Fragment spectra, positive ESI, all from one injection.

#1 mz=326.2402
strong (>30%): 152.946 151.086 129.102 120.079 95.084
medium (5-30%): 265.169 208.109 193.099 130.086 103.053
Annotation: Candidate ion formulas, none certain: C17H32N3O3+ 0.18. Retention time: 5.8 min.

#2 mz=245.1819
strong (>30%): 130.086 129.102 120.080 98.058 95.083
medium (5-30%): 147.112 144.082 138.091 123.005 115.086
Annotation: No confident match or formula. Retention time: 5.9 min.

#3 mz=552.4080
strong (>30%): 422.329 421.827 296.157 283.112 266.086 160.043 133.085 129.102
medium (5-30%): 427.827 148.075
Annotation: Unassigned. Retention time: 5.9 min.

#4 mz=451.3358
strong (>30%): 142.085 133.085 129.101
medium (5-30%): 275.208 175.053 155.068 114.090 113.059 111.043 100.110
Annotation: Small ions: 100.110 C6H14N+. Candidate ion formulas, none certain: C22H47N2O7+ 0.14. Retention time: 5.9 min.

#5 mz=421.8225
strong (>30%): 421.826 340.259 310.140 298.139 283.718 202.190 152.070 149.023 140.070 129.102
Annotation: No annotation. Retention time: 5.9 min.

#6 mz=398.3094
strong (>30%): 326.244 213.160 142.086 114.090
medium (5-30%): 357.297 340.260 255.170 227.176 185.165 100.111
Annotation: Small ions: 100.111 C6H14N+. Retention time: 6.0 min.

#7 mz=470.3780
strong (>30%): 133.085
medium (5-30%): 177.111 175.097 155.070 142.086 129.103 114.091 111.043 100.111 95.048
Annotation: Small ions: 100.111 C6H14N+. Retention time: 6.0 min.

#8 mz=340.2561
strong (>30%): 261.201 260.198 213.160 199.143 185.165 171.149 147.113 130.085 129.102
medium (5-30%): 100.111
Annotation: Small ions: 100.111 C6H14N+. Candidate ion formulas, none certain: C18H34N3O3+ 0.30. Retention time: 6.1 min.

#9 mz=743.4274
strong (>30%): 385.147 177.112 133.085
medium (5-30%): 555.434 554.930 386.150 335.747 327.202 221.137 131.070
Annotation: Candidate ion formulas, none certain: C42H63O11+ 0.09. Retention time: 6.1 min.

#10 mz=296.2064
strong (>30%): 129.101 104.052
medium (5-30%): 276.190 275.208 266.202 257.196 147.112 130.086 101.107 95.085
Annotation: Small ions: 101.107 C5H13N2+. Retention time: 6.1 min.

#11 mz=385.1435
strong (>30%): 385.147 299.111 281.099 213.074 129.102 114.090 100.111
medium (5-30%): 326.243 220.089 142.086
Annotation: Small ions: 100.111 C6H14N+. Retention time: 6.2 min.

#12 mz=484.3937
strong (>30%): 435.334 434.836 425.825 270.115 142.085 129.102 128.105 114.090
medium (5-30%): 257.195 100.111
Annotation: Small ions: 100.111 C6H14N+. Retention time: 6.2 min.

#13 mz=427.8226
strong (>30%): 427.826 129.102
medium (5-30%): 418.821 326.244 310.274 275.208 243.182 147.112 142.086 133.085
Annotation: Not annotated. Retention time: 6.3 min.

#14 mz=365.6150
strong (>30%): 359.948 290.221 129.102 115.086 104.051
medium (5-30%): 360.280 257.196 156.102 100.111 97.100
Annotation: Small ions: 115.086 C5H11N2O+, 100.111 C6H14N+, 97.100 C7H13+. Retention time: 6.3 min.

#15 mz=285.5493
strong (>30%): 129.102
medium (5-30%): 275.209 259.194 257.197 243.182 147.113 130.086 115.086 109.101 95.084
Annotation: Unassigned. Retention time: 6.3 min.

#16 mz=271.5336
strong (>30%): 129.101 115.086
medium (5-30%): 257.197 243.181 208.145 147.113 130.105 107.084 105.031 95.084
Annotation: Unassigned. Retention time: 6.3 min.

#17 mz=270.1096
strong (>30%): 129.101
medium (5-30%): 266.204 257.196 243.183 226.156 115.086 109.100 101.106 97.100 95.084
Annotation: Small ions: 115.086 C5H11N2O+, 101.106 C5H13N2+, 97.100 C7H13+. Candidate ion formulas, none certain: C11H17ClN5O+ 0.10. Retention time: 6.3 min.

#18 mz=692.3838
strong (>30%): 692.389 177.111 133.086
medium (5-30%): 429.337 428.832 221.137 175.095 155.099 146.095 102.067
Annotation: Tentative composition C33H58NO14+. (p = 0.57). Retention time: 6.4 min.
Peak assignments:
- m/z 133.086 C6H13O3+
- m/z 146.095 C10H12N+
- m/z 175.095 C8H15O4+
- m/z 177.111 C8H17O4+
- m/z 221.137 C10H21O5+
- m/z 692.389 C33H58NO14+ (precursor)

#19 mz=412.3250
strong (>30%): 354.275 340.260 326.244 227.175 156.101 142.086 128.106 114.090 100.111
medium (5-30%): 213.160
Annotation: Small ions: 100.111 C6H14N+. Retention time: 6.4 min.

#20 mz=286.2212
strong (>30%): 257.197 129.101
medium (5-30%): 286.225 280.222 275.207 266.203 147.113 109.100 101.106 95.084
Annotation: Small ions: 101.106 C5H13N2+. Candidate ion formulas, none certain: C13H28N5O2+ 0.12. Retention time: 6.4 min.

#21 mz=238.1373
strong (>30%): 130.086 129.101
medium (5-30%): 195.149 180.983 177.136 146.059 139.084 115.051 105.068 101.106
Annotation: Small ions: 101.106 C5H13N2+. Retention time: 6.5 min.

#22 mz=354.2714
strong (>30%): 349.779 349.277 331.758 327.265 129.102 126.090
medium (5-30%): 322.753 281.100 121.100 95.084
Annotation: No confident match or formula. Retention time: 6.5 min.

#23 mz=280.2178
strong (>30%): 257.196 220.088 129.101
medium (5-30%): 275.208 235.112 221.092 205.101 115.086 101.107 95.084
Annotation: Small ions: 101.107 C5H13N2+. Retention time: 6.5 min.

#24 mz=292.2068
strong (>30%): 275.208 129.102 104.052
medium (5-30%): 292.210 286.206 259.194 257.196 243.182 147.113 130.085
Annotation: No confident match or formula. Retention time: 6.5 min.

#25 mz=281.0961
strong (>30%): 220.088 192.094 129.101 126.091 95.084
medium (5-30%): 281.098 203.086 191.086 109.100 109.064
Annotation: Unassigned. Retention time: 6.6 min.

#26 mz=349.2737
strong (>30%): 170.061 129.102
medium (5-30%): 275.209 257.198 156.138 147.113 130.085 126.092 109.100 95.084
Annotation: Unknown. Retention time: 6.6 min.

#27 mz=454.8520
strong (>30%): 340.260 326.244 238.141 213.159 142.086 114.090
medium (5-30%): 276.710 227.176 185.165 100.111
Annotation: Small ions: 100.111 C6H14N+. Retention time: 6.6 min.

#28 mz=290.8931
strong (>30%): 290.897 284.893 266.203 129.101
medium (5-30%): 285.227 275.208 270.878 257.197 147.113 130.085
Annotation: Unassigned. Retention time: 6.6 min.

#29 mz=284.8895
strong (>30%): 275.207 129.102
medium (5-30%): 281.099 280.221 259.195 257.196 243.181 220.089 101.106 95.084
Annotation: Not annotated. Retention time: 6.6 min.

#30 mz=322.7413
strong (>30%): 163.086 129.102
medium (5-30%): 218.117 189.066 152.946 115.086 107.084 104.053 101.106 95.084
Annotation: Small ions: 115.086 C5H11N2O+, 101.106 C5H13N2+. Retention time: 6.6 min.

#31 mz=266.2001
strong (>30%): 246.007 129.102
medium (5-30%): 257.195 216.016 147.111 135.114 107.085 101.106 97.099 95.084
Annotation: Small ions: 101.106 C5H13N2+. Retention time: 6.6 min.

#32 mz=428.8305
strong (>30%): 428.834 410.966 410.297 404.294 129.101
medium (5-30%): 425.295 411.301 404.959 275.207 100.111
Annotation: Small ions: 100.111 C6H14N+. Retention time: 6.7 min.

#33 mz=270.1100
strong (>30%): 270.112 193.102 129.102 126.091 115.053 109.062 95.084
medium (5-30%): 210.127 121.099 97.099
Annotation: Small ions: 97.099 C7H13+. Retention time: 6.7 min.

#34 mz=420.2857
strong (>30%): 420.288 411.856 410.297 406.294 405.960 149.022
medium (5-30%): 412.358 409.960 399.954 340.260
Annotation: No annotation. Retention time: 6.8 min.

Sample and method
Organism or sample type: Photorhabdus or Xenorhabdus
Mass spectrometer: impact
Preparation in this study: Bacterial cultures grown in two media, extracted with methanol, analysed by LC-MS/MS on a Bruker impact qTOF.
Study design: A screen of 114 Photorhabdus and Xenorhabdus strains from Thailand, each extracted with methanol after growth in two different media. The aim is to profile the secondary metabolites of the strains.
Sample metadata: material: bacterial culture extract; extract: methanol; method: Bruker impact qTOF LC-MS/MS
Dataset: PhotoXeno Thai screen
